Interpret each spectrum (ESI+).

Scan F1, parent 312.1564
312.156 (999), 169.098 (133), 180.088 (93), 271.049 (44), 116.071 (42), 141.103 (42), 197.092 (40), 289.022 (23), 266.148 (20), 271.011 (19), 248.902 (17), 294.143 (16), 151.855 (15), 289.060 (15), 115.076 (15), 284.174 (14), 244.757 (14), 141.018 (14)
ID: Tentative composition C14H22N3O5+. A better scan would help confirm this. CE 10.

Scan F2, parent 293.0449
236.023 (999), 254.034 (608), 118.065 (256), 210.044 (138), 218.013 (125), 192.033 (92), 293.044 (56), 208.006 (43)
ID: Likely metal adduct ion. Confidence 0.56. CE 20.

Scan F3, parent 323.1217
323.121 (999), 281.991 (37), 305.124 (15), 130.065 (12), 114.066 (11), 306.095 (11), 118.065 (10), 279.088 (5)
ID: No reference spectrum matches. No formula scored well. Precursor loses NH3 to 306.095. Small ions: 130.065 C9H8N+, 118.065 C8H8N+, 114.066 C4H8N3O+. Often a marker: 130.065 (indole methylene); isomers are possible. CE 10.

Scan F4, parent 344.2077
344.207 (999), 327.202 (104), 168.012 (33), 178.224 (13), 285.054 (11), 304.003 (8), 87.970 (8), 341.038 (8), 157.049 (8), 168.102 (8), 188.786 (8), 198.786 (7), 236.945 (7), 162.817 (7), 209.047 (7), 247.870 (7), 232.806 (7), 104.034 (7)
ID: Composition C17H30NO6+; not identified further. A better scan would help confirm this. CE 10.

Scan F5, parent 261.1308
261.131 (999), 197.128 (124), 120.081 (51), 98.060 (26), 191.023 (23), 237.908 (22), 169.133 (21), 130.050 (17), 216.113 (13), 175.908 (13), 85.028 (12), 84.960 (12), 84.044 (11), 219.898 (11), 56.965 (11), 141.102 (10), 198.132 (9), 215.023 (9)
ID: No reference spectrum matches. No formula scored well. Small ions: 169.133 C9H17N2O+, 141.102 C7H13N2O+, 120.081 C8H10N+, 98.060 C5H8NO+, 84.044 C4H6NO+. Often a marker: 120.081 (phenylalanine immonium); isomers are possible. CE 30.

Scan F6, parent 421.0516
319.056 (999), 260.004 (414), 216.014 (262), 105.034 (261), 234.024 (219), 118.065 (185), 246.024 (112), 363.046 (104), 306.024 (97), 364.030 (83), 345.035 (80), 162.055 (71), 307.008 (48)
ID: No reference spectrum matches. Formula candidates: C17H13N2O11+ 0.70. If right, neutral C17H12N2O11, [M+H]+. If C17H13N2O11+: fragments: 364.030 C15H10NO10+, 363.046 C15H11N2O9+, 345.035 C15H9N2O8+, 319.056 C14H11N2O7+, 307.008 C13H7O9+, 306.024 C13H8NO8+, 260.004 C8H6NO9+, 246.024 C8H8NO8+, 234.024 C7H8NO8+, 216.014 C7H6NO7+, 162.055 C9H8NO2+, 118.065 C8H8N+, 105.034 C7H5O+. CE 30.

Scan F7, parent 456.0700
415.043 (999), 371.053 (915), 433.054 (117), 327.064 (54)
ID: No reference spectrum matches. Formula candidates: C19H19ClNO10+ 0.25; C23H15NNaO8+ 0.12. CE 10.

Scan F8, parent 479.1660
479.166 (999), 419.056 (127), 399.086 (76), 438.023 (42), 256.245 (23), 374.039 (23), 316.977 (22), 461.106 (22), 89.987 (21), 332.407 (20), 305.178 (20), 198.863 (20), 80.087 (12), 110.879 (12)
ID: Composition C22H27N2O10+; not identified further. A better scan would help confirm this. CE 10.

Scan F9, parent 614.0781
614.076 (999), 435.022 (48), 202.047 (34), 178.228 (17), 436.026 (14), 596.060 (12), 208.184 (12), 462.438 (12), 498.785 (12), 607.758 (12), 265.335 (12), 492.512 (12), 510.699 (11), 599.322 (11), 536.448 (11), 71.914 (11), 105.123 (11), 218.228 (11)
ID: Likely inorganic or metal-containing ion. A better scan would help confirm this. Confidence 0.78. CE 10.

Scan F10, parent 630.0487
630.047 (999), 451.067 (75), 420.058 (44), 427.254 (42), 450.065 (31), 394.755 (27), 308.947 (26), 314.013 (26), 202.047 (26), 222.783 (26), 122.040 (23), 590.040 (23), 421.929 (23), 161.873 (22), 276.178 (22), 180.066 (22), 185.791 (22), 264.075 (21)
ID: Likely inorganic or metal-containing ion. A better scan would help confirm this. Confidence 0.78. CE 10.

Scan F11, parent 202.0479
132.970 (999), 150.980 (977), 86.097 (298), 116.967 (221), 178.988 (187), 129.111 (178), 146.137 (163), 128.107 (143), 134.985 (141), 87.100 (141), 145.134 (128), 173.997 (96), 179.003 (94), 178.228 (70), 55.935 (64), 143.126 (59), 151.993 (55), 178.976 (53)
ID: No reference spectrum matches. No formula scored well. CE 30.

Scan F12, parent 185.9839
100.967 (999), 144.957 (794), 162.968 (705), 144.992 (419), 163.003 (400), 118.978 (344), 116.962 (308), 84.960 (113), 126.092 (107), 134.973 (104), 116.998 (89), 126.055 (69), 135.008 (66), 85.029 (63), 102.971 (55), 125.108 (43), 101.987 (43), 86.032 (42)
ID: Likely inorganic or metal-containing ion. Confidence 0.80. CE 15.

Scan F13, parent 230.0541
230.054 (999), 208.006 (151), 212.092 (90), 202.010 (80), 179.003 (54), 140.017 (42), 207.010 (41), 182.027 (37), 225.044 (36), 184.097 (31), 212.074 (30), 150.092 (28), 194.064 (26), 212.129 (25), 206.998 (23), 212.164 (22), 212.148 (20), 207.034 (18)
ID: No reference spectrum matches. No formula scored well. CE 15.

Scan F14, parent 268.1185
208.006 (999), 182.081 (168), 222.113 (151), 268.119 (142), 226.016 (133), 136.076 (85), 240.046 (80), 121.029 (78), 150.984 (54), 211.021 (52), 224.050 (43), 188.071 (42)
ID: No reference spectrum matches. No formula scored well. Precursor loses CH2O2 to 222.113. Small ions: 136.076 C8H10NO+. CE 15.

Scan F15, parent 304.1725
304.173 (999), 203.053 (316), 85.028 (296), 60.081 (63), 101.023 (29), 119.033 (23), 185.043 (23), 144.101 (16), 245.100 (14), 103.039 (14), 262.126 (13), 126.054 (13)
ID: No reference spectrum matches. No formula scored well. Small ions: 101.023 C4H5O3+, 85.028 C4H5O2+, 60.081 C3H10N+. Often a marker: 85.028 (the acylcarnitine marker); isomers are possible. CE 20.

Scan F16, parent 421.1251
245.093 (999, C13H13N2O3+), 213.124 (343), 217.098 (327, C12H13N2O2+), 421.126 (218, C19H21N2O9+ precursor), 263.103 (204, C13H15N2O4+), 71.086 (92, C5H11+), 403.115 (82, C19H19N2O8+), 341.114 (75, C18H17N2O5+), 149.023 (61, C8H5O3+), 136.076 (52, C8H10NO+), 141.018 (40, C6H5O4+)
ID: Ion C19H21N2O9+, likely [M+H]+ of C19H20N2O9; structure open. Confidence 0.78. CE 15.

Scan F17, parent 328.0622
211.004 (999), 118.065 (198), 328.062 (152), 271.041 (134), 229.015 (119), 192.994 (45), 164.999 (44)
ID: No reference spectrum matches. Formula candidates: C14H16Cl2N3O2+ 0.15. Small ions: 118.065 C8H8N+. CE 25.

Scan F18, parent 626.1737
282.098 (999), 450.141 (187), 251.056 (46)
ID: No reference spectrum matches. Formula candidates: C27H32NO16+ 0.38; C28H36NO11S2+ 0.11. Precursor loses C6H8O6 to 450.141. CE 25.

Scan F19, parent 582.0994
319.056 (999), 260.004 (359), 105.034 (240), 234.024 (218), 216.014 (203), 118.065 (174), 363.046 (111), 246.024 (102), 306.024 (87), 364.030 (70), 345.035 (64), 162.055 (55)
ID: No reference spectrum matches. Formula candidates: C22H26NNaO14P+ 0.08. Small ions: 118.065 C8H8N+. CE 40.

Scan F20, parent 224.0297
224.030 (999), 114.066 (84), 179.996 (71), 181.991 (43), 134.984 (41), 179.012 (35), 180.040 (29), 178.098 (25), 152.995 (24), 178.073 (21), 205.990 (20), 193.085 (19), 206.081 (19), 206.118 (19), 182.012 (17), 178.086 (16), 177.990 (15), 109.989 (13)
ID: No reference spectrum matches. No formula scored well. Precursor loses CO2 to 180.040. CE 20.

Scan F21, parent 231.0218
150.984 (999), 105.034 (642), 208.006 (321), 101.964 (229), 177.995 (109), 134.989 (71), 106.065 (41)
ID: Probably not a sample metabolite as such: iron adduct ion, FeC10H11N2O+. Confidence 0.74. CE 40.

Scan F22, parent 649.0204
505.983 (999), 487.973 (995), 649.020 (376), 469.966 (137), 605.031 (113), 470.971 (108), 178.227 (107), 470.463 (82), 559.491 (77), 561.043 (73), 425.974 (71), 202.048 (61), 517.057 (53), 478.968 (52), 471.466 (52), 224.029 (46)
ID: Likely inorganic or metal-containing ion. Confidence 0.80. CE 20.

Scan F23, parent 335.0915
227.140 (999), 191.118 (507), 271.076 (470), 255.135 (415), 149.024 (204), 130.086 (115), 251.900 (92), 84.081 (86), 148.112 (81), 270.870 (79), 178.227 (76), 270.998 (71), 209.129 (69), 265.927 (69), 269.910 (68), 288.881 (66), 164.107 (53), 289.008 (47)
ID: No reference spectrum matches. Formula candidates: C12H19N2O7S+ 0.32. Precursor loses CH2O2 + H2O to 271.076, SO3 to 255.135. Small ions: 164.107 C10H14NO+, 148.112 C10H14N+, 130.086 C6H12NO2+, 84.081 C5H10N+. CE 25.

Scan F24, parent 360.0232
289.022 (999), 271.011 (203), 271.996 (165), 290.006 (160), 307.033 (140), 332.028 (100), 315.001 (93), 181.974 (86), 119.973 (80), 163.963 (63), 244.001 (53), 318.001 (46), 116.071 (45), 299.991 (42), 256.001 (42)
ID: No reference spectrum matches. Formula candidates: C11H11N3O9P+ 0.29; C12H11ClN3O8+ 0.18. CE 25.

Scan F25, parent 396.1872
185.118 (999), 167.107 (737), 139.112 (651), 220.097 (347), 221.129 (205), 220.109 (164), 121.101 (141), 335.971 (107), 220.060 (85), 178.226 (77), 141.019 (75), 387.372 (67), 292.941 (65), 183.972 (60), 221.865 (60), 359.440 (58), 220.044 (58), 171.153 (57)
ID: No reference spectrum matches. Formula candidates: C16H30NO10+ 0.42. Small ions: 167.107 C10H15O2+, 141.019 C6H5O4+, 139.112 C9H15O+, 121.101 C9H13+. CE 25.

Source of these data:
Organism listed for the study: Homo sapiens
Project: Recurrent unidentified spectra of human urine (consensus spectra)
